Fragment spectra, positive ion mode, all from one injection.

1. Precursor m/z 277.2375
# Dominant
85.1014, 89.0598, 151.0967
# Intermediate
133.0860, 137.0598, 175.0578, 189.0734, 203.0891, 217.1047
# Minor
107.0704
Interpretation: Likely 2-[2-(2-nonoxyethoxy)ethoxy]ethanol, CCCCCCCCCOCCOCCOCCO (C15H32O4, [M+H]+). Confidence 0.71. RT = 10.1 min.
Peak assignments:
  m/z 151.0967 C6H15O4+ (piece *OCCOCCOCCO)
  m/z 107.0704 C4H11O3+ (piece *OCCOCCO)
  m/z 85.1014 C6H13+ (piece *CCCCCC)
Structure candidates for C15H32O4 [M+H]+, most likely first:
  2-[2-(2-nonoxyethoxy)ethoxy]ethanol, CCCCCCCCCOCCOCCOCCO: 71%
  2-[2-[2-(2-methyloctoxy)ethoxy]ethoxy]ethanol, CCCCCCC(C)COCCOCCOCCO: 3%
  none of these: 26%

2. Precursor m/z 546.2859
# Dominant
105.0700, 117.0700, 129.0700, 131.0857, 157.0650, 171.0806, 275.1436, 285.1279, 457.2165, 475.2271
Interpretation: Likely formula C33H36O6 ([M+NH4]+, ion C33H40NO6+). Confidence 0.87. RT = 9.9 min.
Peak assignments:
  m/z 475.2271 C33H31O3+ (H9NO3 lost)
  m/z 457.2165 C33H29O2+ (H11NO4 lost)
  m/z 285.1279 C21H17O+
  m/z 275.1436 C20H19O+
  m/z 171.0806 C12H11O+
  m/z 157.0650 C11H9O+
  m/z 131.0857 C10H11+
  m/z 129.0700 C10H9+
  m/z 117.0700 C9H9+
  m/z 105.0700 C8H9+

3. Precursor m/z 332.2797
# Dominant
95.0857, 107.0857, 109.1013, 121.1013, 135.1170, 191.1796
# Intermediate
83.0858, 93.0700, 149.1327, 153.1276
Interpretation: Likely formula C18H34O4 ([M+NH4]+, ion C18H38NO4+). Confidence 0.88. RT = 9.8 min.
Peak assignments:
  m/z 153.1276 C10H17O+
  m/z 149.1327 C11H17+
  m/z 135.1170 C10H15+
  m/z 121.1013 C9H13+
  m/z 109.1013 C8H13+
  m/z 107.0857 C8H11+
  m/z 95.0857 C7H11+
  m/z 93.0700 C7H9+
  m/z 83.0858 C6H11+
Structure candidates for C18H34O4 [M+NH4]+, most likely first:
  CC(C)CC(C)(C#CC(C)(CC(C)C)OCCO)OCCO: 29%
  none of these: 71%

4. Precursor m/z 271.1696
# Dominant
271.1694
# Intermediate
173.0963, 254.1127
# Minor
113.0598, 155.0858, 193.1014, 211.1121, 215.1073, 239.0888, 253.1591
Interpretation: The ion is C18H23O2+. RT = 10.1 min

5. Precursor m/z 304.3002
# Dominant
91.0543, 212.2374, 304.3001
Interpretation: Benzododecinium, CCCCCCCCCCCC[N+](C)(C)Cc1ccccc1 or a close isomer (C21H38N, [M]+). Likely class: Benzene and substituted derivatives. Confidence 0.97. RT = 9.8 min.
Peak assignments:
  m/z 304.3001 precursor
  m/z 212.2374 C14H30N+ (C7H8 lost)
  m/z 91.0543 C7H7+
Structure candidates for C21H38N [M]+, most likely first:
  Benzododecinium, CCCCCCCCCCCC[N+](C)(C)Cc1ccccc1: 97%
  none of these: 3%

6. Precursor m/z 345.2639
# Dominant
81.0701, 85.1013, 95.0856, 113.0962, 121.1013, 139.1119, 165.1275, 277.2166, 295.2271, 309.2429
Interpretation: Tentatively the lipid FA 18:1;O3 methyl ester (C19H36O5, [M+H]+). Confidence 0.54. RT = 10.2 min.
Peak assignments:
  m/z 309.2429 C19H33O3+ (2 H2O lost)
  m/z 295.2271 C18H31O3+ (CH6O2 lost)
  m/z 277.2166 C18H29O2+ (CH8O3 lost)
  m/z 165.1275 C11H17O+
  m/z 139.1119 C9H15O+
  m/z 121.1013 C9H13+
  m/z 113.0962 C7H13O+
  m/z 95.0856 C7H11+
  m/z 85.1013 C6H13+
  m/z 81.0701 C6H9+

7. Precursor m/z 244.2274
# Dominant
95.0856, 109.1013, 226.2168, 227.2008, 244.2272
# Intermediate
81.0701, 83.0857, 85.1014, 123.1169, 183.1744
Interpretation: [M+H]+ of C14H29NO2; a weak lead is N-lauroylethanolamine, CCCCCCCCCCCC(=O)NCCO or something close to it. Likely class: Organonitrogen compounds. Confidence 0.51. RT = 9.9 min.
Peak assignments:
  m/z 244.2272 precursor
  m/z 227.2008 C14H27O2+ (NH3 lost)
  m/z 226.2168 C14H28NO+ (H2O lost)
  m/z 183.1744 C12H23O+ (C2H7NO lost)
  m/z 123.1169 C9H15+
  m/z 109.1013 C8H13+
  m/z 95.0856 C7H11+
  m/z 85.1014 C6H13+
  m/z 83.0857 C6H11+
  m/z 81.0701 C6H9+
Structure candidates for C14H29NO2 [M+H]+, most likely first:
  N-lauroylethanolamine, CCCCCCCCCCCC(=O)NCCO: 51%
  N-(3-hydroxypropyl)undecanamide, CCCCCCCCCCC(=O)NCCCO: 11%
  2-aminoethyl dodecanoate, CCCCCCCCCCCC(=O)OCCN: 5%
  none of these: 33%

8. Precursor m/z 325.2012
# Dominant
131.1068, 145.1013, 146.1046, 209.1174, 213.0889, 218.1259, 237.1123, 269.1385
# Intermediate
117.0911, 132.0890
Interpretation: Likely formula C18H28O5 ([M+H]+, ion C18H29O5+). Confidence 0.87. RT = 10.2 min.
Peak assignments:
  m/z 269.1385 C14H21O5+ (C4H8 lost)
  m/z 237.1123 C13H17O4+ (C5H12O lost)
  m/z 209.1174 C12H17O3+
  m/z 145.1013 C11H13+
  m/z 131.1068 C7H15O2+
  m/z 117.0911 C6H13O2+

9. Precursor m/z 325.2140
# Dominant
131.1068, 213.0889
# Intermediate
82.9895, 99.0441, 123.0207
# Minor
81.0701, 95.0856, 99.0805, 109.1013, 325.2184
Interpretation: Best ion formula, uncertain: C15H34O5P+. Confidence 0.78. RT = 10.1 min.
Peak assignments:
  m/z 213.0889 C7H18O5P+
  m/z 131.1068 C7H15O2+
  m/z 123.0207 C3H8O3P+
  m/z 99.0441 C5H7O2+
  m/z 95.0856 C7H11+
  m/z 82.9895 H4O3P+
  m/z 81.0701 C6H9+

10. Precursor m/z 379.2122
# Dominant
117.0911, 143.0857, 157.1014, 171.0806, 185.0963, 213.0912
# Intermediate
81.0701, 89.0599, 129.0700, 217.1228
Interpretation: Best ion formula, uncertain: C21H31O6+. Confidence 0.57. RT = 10.1 min.
Peak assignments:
  m/z 217.1228 C14H17O2+
  m/z 185.0963 C13H13O+
  m/z 171.0806 C12H11O+
  m/z 157.1014 C12H13+
  m/z 143.0857 C11H11+
  m/z 129.0700 C10H9+
  m/z 117.0911 C6H13O2+
  m/z 81.0701 C6H9+

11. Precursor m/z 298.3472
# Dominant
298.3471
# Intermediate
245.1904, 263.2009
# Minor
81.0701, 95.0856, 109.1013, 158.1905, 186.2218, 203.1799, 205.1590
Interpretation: The ion is C20H44N+. This scan alone may not settle the call. RT = 10.1 min

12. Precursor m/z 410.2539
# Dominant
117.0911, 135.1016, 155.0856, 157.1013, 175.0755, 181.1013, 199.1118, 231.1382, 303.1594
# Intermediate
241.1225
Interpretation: Likely formula C22H32O6 ([M+NH4]+, ion C22H36NO6+). Confidence 0.89. RT = 10.0 min.
Peak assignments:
  m/z 231.1382 C15H19O2+
  m/z 199.1118 C14H15O+
  m/z 181.1013 C14H13+
  m/z 175.0755 C11H11O2+
  m/z 157.1013 C12H13+
  m/z 155.0856 C12H11+
  m/z 135.1016 C6H15O3+
  m/z 117.0911 C6H13O2+

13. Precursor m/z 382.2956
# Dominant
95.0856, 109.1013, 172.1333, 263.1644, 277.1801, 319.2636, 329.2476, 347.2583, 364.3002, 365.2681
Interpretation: Losses from the precursor: NH3 to 365.2681, H2O + NH3 to 347.2583. Ranked ion formulas (unconfirmed): C22H40NO4+, score 0.88. If C22H40NO4+: fragment formulas: 365.2681 C22H37O4+, 347.2583 C22H35O3+, 329.2476 C22H33O2+, 319.2636 C21H35O2+, 172.1333 C9H18NO2+, 109.1013 C8H13+, 95.0856 C7H11+. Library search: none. RT = 10.0 min

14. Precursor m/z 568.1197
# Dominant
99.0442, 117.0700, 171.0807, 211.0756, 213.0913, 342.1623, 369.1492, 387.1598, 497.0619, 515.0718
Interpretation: Small ions: 117.0700 C9H9+, 99.0442 C5H7O2+. Ranked ion formulas (unconfirmed): C22H28NNaO13P+, score 0.10. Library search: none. RT = 9.7 min

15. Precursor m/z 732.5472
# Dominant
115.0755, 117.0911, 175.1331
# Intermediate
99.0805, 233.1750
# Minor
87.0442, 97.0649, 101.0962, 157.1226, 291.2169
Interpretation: Likely PPG (12), CC(O)COC(C)COC(C)COC(C)COC(C)COC(C)COC(C)COC(C)COC(C)COC(C)COC(C)COC(C)CO (C36H74O13, [M+NH4]+). Confidence 0.89. RT = 9.9 min.
Peak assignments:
  m/z 233.1750 C12H25O4+
  m/z 175.1331 C9H19O3+
  m/z 157.1226 C9H17O2+
  m/z 117.0911 C6H13O2+
  m/z 115.0755 C6H11O2+
  m/z 101.0962 C6H13O+
  m/z 99.0805 C6H11O+
Structure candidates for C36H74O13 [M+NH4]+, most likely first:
  PPG (12), CC(O)COC(C)COC(C)COC(C)COC(C)COC(C)COC(C)COC(C)COC(C)COC(C)COC(C)COC(C)CO: 89%
  none of these: 11%

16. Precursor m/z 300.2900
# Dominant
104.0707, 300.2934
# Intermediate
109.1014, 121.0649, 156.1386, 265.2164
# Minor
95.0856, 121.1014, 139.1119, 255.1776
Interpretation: Small ions: 156.1386 C9H18NO+, 104.0707 C4H10NO2+, 95.0856 C7H11+. No formula scored well. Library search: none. RT = 10.0 min

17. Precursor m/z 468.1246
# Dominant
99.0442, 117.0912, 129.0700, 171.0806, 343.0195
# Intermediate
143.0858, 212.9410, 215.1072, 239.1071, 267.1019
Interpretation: Small ions: 143.0858 C11H11+, 129.0700 C10H9+, 117.0912 C6H13O2+, 99.0442 C5H7O2+. No formula scored well. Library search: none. RT = 9.6 min

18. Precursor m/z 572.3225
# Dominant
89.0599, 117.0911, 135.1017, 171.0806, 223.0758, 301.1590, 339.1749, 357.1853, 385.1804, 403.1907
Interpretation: Best ion formula, uncertain: C32H46NO8+. Confidence 0.75. RT = 9.9 min.
Peak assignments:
  m/z 301.1590 C22H21O+
  m/z 223.0758 C15H11O2+
  m/z 171.0806 C12H11O+
  m/z 135.1017 C6H15O3+
  m/z 117.0911 C6H13O2+

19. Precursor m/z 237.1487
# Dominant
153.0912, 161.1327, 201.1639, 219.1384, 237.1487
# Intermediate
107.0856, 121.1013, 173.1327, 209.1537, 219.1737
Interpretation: Likely formula C14H20O3 ([M+H]+, ion C14H21O3+). Confidence 0.71. RT = 10.0 min.
Peak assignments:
  m/z 237.1487 precursor
  m/z 219.1384 C14H19O2+ (H2O lost)
  m/z 209.1537 C13H21O2+ (CO lost)
  m/z 173.1327 C13H17+ (CH2O2 + H2O lost)
  m/z 161.1327 C12H17+ (C2H4O3 lost)
  m/z 153.0912 C9H13O2+ (C5H8O lost)
  m/z 121.1013 C9H13+
  m/z 107.0856 C8H11+

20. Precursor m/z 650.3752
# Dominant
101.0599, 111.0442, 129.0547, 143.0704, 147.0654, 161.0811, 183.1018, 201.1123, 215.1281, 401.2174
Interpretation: Likely formula C31H52O13 ([M+NH4]+, ion C31H56NO13+). Confidence 0.90. RT = 9.9 min.
Peak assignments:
  m/z 401.2174 C20H33O8+
  m/z 215.1281 C11H19O4+
  m/z 201.1123 C10H17O4+
  m/z 183.1018 C10H15O3+
  m/z 161.0811 C7H13O4+
  m/z 147.0654 C6H11O4+
  m/z 143.0704 C7H11O3+
  m/z 129.0547 C6H9O3+
  m/z 111.0442 C6H7O2+
  m/z 101.0599 C5H9O2+

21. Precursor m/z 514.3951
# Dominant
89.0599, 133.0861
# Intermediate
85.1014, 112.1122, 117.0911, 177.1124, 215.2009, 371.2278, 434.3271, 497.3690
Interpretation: [M+NH4]+ of C25H52O9; best candidate, uncertain: CCCCCCCCCOCCOCCOCCOCCOCCOCCOCCOCCO. Confidence 0.63. RT = 10.1 min.
Peak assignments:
  m/z 497.3690 C25H53O9+ (NH3 lost)
  m/z 371.2278 C16H35O9+
  m/z 215.2009 C13H27O2+
  m/z 177.1124 C8H17O4+
  m/z 133.0861 C6H13O3+
  m/z 117.0911 C6H13O2+
  m/z 89.0599 C4H9O2+
  m/z 85.1014 C6H13+
Structure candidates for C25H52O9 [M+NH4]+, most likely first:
  CCCCCCCCCOCCOCCOCCOCCOCCOCCOCCOCCO: 63%
  none of these: 37%

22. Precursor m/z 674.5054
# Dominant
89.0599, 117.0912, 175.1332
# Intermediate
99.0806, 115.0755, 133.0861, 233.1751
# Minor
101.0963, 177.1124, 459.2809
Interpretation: [M+NH4]+ of C33H68O12; best candidate, uncertain: PPG (11), CC(O)COC(C)COC(C)COC(C)COC(C)COC(C)COC(C)COC(C)COC(C)COC(C)COC(C)CO. Confidence 0.69. RT = 9.6 min.
Peak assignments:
  m/z 459.2809 C20H43O11+
  m/z 233.1751 C12H25O4+
  m/z 177.1124 C8H17O4+
  m/z 175.1332 C9H19O3+
  m/z 133.0861 C6H13O3+
  m/z 117.0912 C6H13O2+
  m/z 115.0755 C6H11O2+
  m/z 101.0963 C6H13O+
  m/z 99.0806 C6H11O+
  m/z 89.0599 C4H9O2+
Structure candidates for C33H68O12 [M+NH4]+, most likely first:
  PPG (11), CC(O)COC(C)COC(C)COC(C)COC(C)COC(C)COC(C)COC(C)COC(C)COC(C)COC(C)CO: 69%
  none of these: 31%

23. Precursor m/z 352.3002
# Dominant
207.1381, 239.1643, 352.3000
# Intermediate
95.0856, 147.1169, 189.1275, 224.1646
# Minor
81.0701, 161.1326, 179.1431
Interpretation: Small ions: 161.1326 C12H17+, 147.1169 C11H15+, 95.0856 C7H11+, 81.0701 C6H9+. No formula scored well. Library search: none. RT = 10.0 min

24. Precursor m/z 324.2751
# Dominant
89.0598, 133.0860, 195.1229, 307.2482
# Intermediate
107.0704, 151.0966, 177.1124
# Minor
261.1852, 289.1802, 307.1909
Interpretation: Losses from the precursor: NH3 to 307.2482. Small ions: 151.0966 C6H15O4+, 107.0704 C4H11O3+, 89.0598 C4H9O2+. Often a marker: 89.0598 (polyethylene glycol unit); isomers are possible. No formula scored well. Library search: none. RT = 9.7 min

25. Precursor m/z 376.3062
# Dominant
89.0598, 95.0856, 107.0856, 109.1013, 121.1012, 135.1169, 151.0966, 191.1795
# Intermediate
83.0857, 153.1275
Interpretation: Likely formula C20H38O5 ([M+NH4]+, ion C20H42NO5+). Confidence 0.89. RT = 9.8 min.
Peak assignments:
  m/z 191.1795 C14H23+
  m/z 153.1275 C10H17O+
  m/z 151.0966 C6H15O4+
  m/z 135.1169 C10H15+
  m/z 121.1012 C9H13+
  m/z 109.1013 C8H13+
  m/z 107.0856 C8H11+
  m/z 95.0856 C7H11+
  m/z 83.0857 C6H11+

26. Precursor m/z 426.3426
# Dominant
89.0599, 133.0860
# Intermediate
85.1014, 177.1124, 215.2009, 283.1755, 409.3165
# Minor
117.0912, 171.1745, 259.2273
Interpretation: [M+NH4]+ of C21H44O7; best candidate, uncertain: CCCCCCCCCOCCOCCOCCOCCOCCOCCO. Confidence 0.66. RT = 10.1 min.
Peak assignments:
  m/z 409.3165 C21H45O7+ (NH3 lost)
  m/z 283.1755 C12H27O7+
  m/z 215.2009 C13H27O2+
  m/z 177.1124 C8H17O4+
  m/z 133.0860 C6H13O3+
  m/z 89.0599 C4H9O2+
  m/z 85.1014 C6H13+
Structure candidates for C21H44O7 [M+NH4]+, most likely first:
  CCCCCCCCCOCCOCCOCCOCCOCCOCCO: 66%
  none of these: 34%

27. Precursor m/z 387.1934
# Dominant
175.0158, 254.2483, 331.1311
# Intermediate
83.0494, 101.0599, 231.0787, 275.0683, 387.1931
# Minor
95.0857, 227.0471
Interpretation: Likely formula C21H26N2O5 ([M+H]+, ion C21H27N2O5+). RT = 9.7 min

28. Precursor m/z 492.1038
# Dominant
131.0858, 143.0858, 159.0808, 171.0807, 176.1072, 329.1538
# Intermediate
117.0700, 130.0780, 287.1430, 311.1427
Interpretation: Small ions: 143.0858 C11H11+, 131.0858 C10H11+, 117.0700 C9H9+. No formula scored well. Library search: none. RT = 9.7 min

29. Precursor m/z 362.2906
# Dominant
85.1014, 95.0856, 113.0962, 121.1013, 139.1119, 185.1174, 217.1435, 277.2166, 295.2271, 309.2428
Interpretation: Tentatively the lipid FA 18:1;O3 methyl ester (C19H36O5, [M+NH4]+). Confidence 0.56. RT = 9.7 min.
Peak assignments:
  m/z 309.2428 C19H33O3+ (2 H2O + NH3 lost)
  m/z 295.2271 C18H31O3+ (CH9NO2 lost)
  m/z 277.2166 C18H29O2+ (CH11NO3 lost)
  m/z 217.1435 C11H21O4+
  m/z 185.1174 C10H17O3+
  m/z 139.1119 C9H15O+
  m/z 121.1013 C9H13+
  m/z 113.0962 C7H13O+
  m/z 95.0856 C7H11+
  m/z 85.1014 C6H13+

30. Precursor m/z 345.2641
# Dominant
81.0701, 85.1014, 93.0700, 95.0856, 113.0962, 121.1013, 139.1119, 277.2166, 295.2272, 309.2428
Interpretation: Tentatively the lipid FA 18:1;O3 methyl ester (C19H36O5, [M+H]+). Confidence 0.54. RT = 9.7 min.
Peak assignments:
  m/z 309.2428 C19H33O3+ (2 H2O lost)
  m/z 295.2272 C18H31O3+ (CH6O2 lost)
  m/z 277.2166 C18H29O2+ (CH8O3 lost)
  m/z 139.1119 C9H15O+
  m/z 121.1013 C9H13+
  m/z 113.0962 C7H13O+
  m/z 95.0856 C7H11+
  m/z 93.0700 C7H9+
  m/z 85.1014 C6H13+
  m/z 81.0701 C6H9+

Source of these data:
Source given for the study: environmental samples
MS platform: Q Exactive
Study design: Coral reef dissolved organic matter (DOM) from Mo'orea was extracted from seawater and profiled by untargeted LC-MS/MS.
Setting: coral reef, Mo'orea
Method: Q Exactive LC-MS/MS, PPL extract
Material: seawater DOM (PPL extract)
Data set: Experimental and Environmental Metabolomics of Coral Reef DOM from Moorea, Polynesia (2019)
